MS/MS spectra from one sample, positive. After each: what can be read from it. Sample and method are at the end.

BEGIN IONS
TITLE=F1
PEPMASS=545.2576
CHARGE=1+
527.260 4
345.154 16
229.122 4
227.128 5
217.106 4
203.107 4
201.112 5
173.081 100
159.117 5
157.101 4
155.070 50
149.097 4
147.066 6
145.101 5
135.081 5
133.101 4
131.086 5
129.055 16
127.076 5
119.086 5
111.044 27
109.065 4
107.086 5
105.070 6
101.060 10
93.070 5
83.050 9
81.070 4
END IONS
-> Best ion formula, uncertain: C26H41O12+. Observed at 8.1 min.
Peak formulas, by exact mass: 83.050 C5H7O+; 93.070 C7H9+; 101.060 C5H9O2+; 105.070 C8H9+; 107.086 C8H11+; 109.065 C7H9O+; 111.044 C6H7O2+; 119.086 C9H11+; 127.076 C7H11O2+; 129.055 C6H9O3+; 131.086 C10H11+; 133.101 C10H13+; 145.101 C11H13+; 147.066 C6H11O4+; 155.070 C8H11O3+; 157.101 C12H13+; 159.117 C12H15+; 173.081 C8H13O4+; 201.112 C10H17O4+; 227.128 C12H19O4+; 345.154 C16H25O8+

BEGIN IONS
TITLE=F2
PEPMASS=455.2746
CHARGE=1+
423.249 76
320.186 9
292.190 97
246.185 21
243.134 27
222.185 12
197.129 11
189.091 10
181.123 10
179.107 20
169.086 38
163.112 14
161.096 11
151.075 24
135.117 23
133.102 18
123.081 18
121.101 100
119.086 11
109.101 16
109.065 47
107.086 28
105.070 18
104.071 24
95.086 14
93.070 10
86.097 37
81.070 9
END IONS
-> Formula candidates: C23H39N2O7+ (100% of fragment height). Assuming C23H39N2O7+: peaks explained: 423.249 C22H35N2O6+, 320.186 C18H26NO4+, 292.190 C17H26NO3+, 246.185 C16H24NO+, 243.134 C11H19N2O4+, 222.185 C14H24NO+, 197.129 C10H17N2O2+, 189.091 C12H13O2+, 181.123 C11H17O2+, 179.107 C11H15O2+, 169.086 C9H13O3+, 163.112 C11H15O+, 161.096 C11H13O+, 151.075 C9H11O2+, 135.117 C10H15+, 133.102 C10H13+, 123.081 C8H11O+, 121.101 C9H13+, 119.086 C9H11+, 109.101 C8H13+, 109.065 C7H9O+, 107.086 C8H11+, 105.070 C8H9+, 104.071 C4H10NO2+, 95.086 C7H11+, 93.070 C7H9+, 86.097 C5H12N+, 81.070 C6H9+. Neutral losses: CH4O to 423.249. Observed at 8.1 min.

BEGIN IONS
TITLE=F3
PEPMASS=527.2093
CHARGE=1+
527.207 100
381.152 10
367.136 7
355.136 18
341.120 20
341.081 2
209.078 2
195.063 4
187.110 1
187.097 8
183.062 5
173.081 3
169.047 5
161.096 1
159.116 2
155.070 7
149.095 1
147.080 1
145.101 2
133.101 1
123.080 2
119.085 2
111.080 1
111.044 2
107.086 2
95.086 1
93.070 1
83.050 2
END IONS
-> Neutral losses: C6H10O4 to 381.152. Fragments with one fitting formula: 155.070 C8H11O3+, 145.101 C11H13+, 119.085 C9H11+, 111.080 C7H11O+, 111.044 C6H7O2+, 107.086 C8H11+, 95.086 C7H11+, 93.070 C7H9+, 83.050 C5H7O+. Observed at 8.5 min.

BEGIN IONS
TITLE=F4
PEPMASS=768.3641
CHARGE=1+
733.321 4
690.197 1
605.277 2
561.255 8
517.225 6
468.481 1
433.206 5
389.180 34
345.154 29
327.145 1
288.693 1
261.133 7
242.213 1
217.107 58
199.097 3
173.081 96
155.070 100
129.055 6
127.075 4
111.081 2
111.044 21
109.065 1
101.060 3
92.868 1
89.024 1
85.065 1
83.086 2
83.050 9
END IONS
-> Fragments with one fitting formula: 155.070 C8H11O3+, 129.055 C6H9O3+, 111.044 C6H7O2+, 83.050 C5H7O+. Observed at 8.5 min.

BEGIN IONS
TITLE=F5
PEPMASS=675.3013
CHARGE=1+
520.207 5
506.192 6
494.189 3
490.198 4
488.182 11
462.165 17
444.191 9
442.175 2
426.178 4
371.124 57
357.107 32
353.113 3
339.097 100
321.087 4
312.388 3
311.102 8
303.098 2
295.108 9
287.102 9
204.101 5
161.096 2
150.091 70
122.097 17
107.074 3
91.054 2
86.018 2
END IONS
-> Fragments with one fitting formula: 150.091 C9H12NO+, 122.097 C8H12N+. Observed at 8.6 min.

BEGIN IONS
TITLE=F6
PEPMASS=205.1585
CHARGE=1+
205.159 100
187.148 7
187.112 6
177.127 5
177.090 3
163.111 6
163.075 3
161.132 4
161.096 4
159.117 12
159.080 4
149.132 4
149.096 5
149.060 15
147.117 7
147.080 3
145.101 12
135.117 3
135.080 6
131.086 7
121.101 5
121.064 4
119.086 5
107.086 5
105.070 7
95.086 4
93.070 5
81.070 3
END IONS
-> Composition C14H21O+; not identified further. Observed at 8.6 min.
Peak formulas, by exact mass: 81.070 C6H9+; 93.070 C7H9+; 95.086 C7H11+; 105.070 C8H9+; 107.086 C8H11+ (C6H10O lost); 119.086 C9H11+ (C5H10O lost); 121.064 C8H9O+ (C6H12 lost); 121.101 C9H13+ (C5H8O lost); 131.086 C10H11+ (C4H10O lost); 135.117 C10H15+ (C4H6O lost); 145.101 C11H13+ (C3H8O lost); 147.080 C10H11O+ (C4H10 lost); 147.117 C11H15+ (C3H6O lost); 149.096 C10H13O+ (C4H8 lost); 149.132 C11H17+ (C3H4O lost); 159.117 C12H15+ (C2H6O lost); 161.096 C11H13O+ (C3H8 lost); 161.132 C12H17+ (C2H4O lost); 163.111 C11H15O+ (C3H6 lost); 177.127 C12H17O+ (C2H4 lost); 187.148 C14H19+ (H2O lost); 205.159 C14H21O+ precursor

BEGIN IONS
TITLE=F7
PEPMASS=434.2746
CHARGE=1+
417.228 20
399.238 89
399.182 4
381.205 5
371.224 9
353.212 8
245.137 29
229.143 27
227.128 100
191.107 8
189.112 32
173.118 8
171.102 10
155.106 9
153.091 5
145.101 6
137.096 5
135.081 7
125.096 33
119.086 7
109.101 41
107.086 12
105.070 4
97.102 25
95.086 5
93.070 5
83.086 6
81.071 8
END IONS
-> Ion C21H40NO8+, likely [M+NH4]+ of C21H36O8; structure open. Observed at 8.7 min.
Peak formulas, by exact mass: 81.071 C6H9+; 83.086 C6H11+; 93.070 C7H9+; 95.086 C7H11+; 97.102 C7H13+; 105.070 C8H9+; 107.086 C8H11+; 109.101 C8H13+; 119.086 C9H11+; 125.096 C8H13O+; 137.096 C9H13O+; 145.101 C11H13+; 153.091 C9H13O2+; 155.106 C9H15O2+; 171.102 C9H15O3+; 173.118 C9H17O3+; 189.112 C9H17O4+; 191.107 C12H15O2+; 227.128 C12H19O4+; 229.143 C12H21O4+; 399.238 C21H35O7+ (H2O + NH3 lost)

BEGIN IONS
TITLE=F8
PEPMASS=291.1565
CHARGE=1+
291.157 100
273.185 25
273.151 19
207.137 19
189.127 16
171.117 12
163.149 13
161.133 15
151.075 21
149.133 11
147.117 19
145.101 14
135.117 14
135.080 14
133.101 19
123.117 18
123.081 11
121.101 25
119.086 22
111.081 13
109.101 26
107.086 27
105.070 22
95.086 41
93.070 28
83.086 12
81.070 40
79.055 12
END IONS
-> Best ion formula, uncertain: C15H24NaO4+. Observed at 8.7 min.
Peak formulas, by exact mass: 79.055 C6H7+; 81.070 C6H9+; 83.086 C6H11+; 93.070 C7H9+; 95.086 C7H11+; 105.070 C8H9+; 107.086 C8H11+; 109.101 C8H13+; 111.081 C7H11O+; 119.086 C9H11+; 121.101 C9H13+; 123.081 C8H11O+; 123.117 C9H15+; 133.101 C10H13+; 135.117 C10H15+; 145.101 C11H13+; 147.117 C11H15+; 149.133 C11H17+; 151.075 C9H11O2+; 161.133 C12H17+; 163.149 C12H19+; 171.117 C13H15+; 291.157 C15H24NaO4+ precursor

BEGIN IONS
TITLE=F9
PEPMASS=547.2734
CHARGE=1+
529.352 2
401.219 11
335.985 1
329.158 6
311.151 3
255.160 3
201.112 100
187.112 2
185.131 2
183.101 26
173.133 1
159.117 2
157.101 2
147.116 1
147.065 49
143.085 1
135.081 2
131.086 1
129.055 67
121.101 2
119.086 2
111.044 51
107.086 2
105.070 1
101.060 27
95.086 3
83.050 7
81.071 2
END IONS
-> Ion C26H43O12+, likely [M+H]+ of C26H42O12; structure open. Class: Carboxylic acids and derivatives. Observed at 8.7 min.
Chance of each structure for C26H42O12 [M+H]+: O=C(O)CCCCC(=O)OCCCCOC(=O)CCCCC(=O)OCCCCOC(=O)CCCCC(=O)O (in silico): 16%; something else: 84%
Peak formulas, by exact mass: 83.050 C5H7O+; 101.060 C5H9O2+; 111.044 C6H7O2+; 129.055 C6H9O3+; 147.065 C6H11O4+; 183.101 C10H15O3+; 201.112 C10H17O4+; 401.219 C20H33O8+

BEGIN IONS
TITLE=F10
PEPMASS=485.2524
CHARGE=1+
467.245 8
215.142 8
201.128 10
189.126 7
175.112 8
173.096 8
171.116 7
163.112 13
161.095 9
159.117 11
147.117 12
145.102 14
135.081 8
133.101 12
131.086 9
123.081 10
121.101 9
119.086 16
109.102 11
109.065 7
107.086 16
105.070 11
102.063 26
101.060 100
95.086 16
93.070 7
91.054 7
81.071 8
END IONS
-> Best ion formula, uncertain: C28H37O7+. A better scan would help confirm this. Observed at 8.7 min.
Peak formulas, by exact mass: 81.071 C6H9+; 91.054 C7H7+; 93.070 C7H9+; 95.086 C7H11+; 101.060 C5H9O2+; 105.070 C8H9+; 107.086 C8H11+; 109.065 C7H9O+; 109.102 C8H13+; 119.086 C9H11+; 121.101 C9H13+; 123.081 C8H11O+; 131.086 C10H11+; 133.101 C10H13+; 145.102 C11H13+; 147.117 C11H15+; 159.117 C12H15+; 163.112 C11H15O+; 173.096 C12H13O+; 175.112 C12H15O+; 201.128 C14H17O+; 467.245 C28H35O6+ (H2O lost)

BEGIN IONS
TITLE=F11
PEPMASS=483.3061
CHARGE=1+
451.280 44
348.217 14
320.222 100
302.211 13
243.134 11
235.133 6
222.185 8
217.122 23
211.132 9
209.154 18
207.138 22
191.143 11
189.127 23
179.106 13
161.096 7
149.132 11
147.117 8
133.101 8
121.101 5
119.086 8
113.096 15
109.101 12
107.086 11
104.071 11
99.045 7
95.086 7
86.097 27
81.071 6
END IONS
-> Formula candidates: C25H43N2O7+ (88% of fragment height). Assuming C25H43N2O7+: peaks explained: 451.280 C24H39N2O6+, 348.217 C20H30NO4+, 320.222 C19H30NO3+, 302.211 C19H28NO2+, 243.134 C11H19N2O4+, 235.133 C14H19O3+, 222.185 C14H24NO+, 217.122 C14H17O2+, 209.154 C13H21O2+, 207.138 C13H19O2+, 191.143 C13H19O+, 189.127 C13H17O+, 179.106 C11H15O2+, 161.096 C11H13O+, 149.132 C11H17+, 147.117 C11H15+, 133.101 C10H13+, 121.101 C9H13+, 119.086 C9H11+, 113.096 C7H13O+, 109.101 C8H13+, 107.086 C8H11+, 104.071 C4H10NO2+, 99.045 C5H7O2+, 95.086 C7H11+, 86.097 C5H12N+, 81.071 C6H9+. Observed at 8.8 min.

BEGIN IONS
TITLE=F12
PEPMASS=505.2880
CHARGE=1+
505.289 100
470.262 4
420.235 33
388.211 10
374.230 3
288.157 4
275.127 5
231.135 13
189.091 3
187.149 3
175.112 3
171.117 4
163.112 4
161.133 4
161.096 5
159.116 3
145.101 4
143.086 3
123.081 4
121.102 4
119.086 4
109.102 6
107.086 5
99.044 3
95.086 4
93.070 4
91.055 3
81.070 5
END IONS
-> Formula candidates: C25H42N2NaO7+ (88% of fragment height). Fragments with one fitting formula: 171.117 C13H15+, 161.133 C12H17+, 161.096 C11H13O+, 145.101 C11H13+, 143.086 C11H11+, 123.081 C8H11O+, 121.102 C9H13+, 119.086 C9H11+, 109.102 C8H13+, 107.086 C8H11+, 99.044 C5H7O2+, 93.070 C7H9+, 91.055 C7H7+, 81.070 C6H9+. Observed at 8.8 min.

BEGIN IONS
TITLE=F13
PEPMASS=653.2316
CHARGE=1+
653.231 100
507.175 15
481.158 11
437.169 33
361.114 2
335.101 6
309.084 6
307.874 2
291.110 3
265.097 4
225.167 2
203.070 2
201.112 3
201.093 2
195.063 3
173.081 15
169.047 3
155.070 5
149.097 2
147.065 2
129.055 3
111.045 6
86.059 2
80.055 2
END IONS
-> Neutral losses: C6H10O4 to 507.175. Fragments with one fitting formula: 129.055 C6H9O3+, 111.045 C6H7O2+. Observed at 8.8 min.

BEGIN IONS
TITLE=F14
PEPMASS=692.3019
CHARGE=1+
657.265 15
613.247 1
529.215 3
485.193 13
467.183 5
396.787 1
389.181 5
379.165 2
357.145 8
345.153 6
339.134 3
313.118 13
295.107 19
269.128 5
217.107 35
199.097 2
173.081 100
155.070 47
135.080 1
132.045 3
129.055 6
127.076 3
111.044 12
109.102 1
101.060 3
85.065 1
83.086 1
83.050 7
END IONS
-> Fragments with one fitting formula: 155.070 C8H11O3+, 129.055 C6H9O3+, 111.044 C6H7O2+, 83.050 C5H7O+. Observed at 8.8 min.

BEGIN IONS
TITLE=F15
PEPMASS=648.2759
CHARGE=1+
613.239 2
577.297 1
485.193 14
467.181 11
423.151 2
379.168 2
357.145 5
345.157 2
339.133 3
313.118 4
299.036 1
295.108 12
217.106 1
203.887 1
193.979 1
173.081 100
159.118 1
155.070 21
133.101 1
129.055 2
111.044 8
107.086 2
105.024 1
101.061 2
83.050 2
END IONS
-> Best ion formula, uncertain: C31H42N3O12+. Observed at 8.8 min.
Peak formulas, by exact mass: 111.044 C6H7O2+; 155.070 C8H11O3+; 173.081 C8H13O4+; 295.108 C17H15N2O3+; 313.118 C17H17N2O4+; 357.145 C19H21N2O5+; 467.181 C25H27N2O7+; 485.193 C25H29N2O8+

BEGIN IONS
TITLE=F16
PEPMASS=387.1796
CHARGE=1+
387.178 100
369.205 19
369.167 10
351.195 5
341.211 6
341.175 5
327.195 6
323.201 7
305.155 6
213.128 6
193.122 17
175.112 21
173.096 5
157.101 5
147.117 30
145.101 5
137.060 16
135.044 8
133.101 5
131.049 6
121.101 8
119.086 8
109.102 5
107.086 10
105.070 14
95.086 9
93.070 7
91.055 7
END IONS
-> Neutral losses: CH2O2 to 341.175. Fragments with one fitting formula: 145.101 C11H13+, 137.060 C8H9O2+, 133.101 C10H13+, 121.101 C9H13+, 119.086 C9H11+, 109.102 C8H13+, 107.086 C8H11+, 105.070 C8H9+, 95.086 C7H11+, 93.070 C7H9+, 91.055 C7H7+. Often a marker: 91.055 (benzyl or tropylium); isomers are possible. Observed at 8.9 min.

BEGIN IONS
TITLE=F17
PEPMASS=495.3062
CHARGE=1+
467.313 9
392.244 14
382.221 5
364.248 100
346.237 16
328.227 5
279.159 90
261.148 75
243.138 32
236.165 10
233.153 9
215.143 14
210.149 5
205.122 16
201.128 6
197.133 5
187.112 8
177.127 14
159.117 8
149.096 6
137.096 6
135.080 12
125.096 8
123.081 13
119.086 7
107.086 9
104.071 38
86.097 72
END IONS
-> Formula candidates: C26H43N2O7+ (93% of fragment height). Assuming C26H43N2O7+: peaks explained: 467.313 C25H43N2O6+, 392.244 C22H34NO5+, 364.248 C21H34NO4+, 328.227 C21H30NO2+, 279.159 C16H23O4+, 261.148 C16H21O3+, 243.138 C16H19O2+, 236.165 C14H22NO2+, 233.153 C15H21O2+, 215.143 C15H19O+, 210.149 C12H20NO2+, 205.122 C13H17O2+, 201.128 C14H17O+, 197.133 C15H17+, 187.112 C13H15O+, 177.127 C12H17O+, 159.117 C12H15+, 149.096 C10H13O+, 137.096 C9H13O+, 125.096 C8H13O+, 123.081 C8H11O+, 119.086 C9H11+, 107.086 C8H11+, 104.071 C4H10NO2+, 86.097 C5H12N+. Observed at 8.9 min.

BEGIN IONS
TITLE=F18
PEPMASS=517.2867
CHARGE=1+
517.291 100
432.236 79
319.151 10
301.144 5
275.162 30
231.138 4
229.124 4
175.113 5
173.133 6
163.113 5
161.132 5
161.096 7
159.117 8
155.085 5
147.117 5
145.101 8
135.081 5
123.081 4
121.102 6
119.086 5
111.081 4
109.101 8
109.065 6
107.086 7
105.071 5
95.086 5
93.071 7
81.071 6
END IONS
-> Fragments with one fitting formula: 173.133 C13H17+, 161.096 C11H13O+, 159.117 C12H15+, 155.085 C12H11+, 147.117 C11H15+, 145.101 C11H13+, 123.081 C8H11O+, 121.102 C9H13+, 119.086 C9H11+, 111.081 C7H11O+, 109.101 C8H13+, 109.065 C7H9O+, 107.086 C8H11+, 105.071 C8H9+, 95.086 C7H11+. Observed at 9.0 min.

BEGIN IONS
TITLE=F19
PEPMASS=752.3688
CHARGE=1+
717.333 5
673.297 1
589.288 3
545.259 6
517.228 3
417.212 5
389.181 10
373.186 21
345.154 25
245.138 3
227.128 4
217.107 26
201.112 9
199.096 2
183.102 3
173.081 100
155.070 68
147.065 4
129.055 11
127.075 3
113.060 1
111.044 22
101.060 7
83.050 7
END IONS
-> Ion C34H58NO17+, likely [M+NH4]+ of C34H54O17; structure open. Class: Carboxylic acids and derivatives. Observed at 9.0 min.
Peak formulas, by exact mass: 83.050 C5H7O+; 101.060 C5H9O2+; 111.044 C6H7O2+; 129.055 C6H9O3+; 155.070 C8H11O3+; 173.081 C8H13O4+; 201.112 C10H17O4+; 217.107 C10H17O5+; 345.154 C16H25O8+; 373.186 C18H29O8+; 389.181 C18H29O9+; 417.212 C20H33O9+; 717.333 C34H53O16+ (H2O + NH3 lost)

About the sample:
Source given for the study: environmental samples
MS platform: Q Exactive
Preparation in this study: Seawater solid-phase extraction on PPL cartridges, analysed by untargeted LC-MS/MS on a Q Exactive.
Extract: PPL solid-phase extraction
Material: coastal sea water DOM
Dataset: Coastla Survey from Algoa Bay South Africa
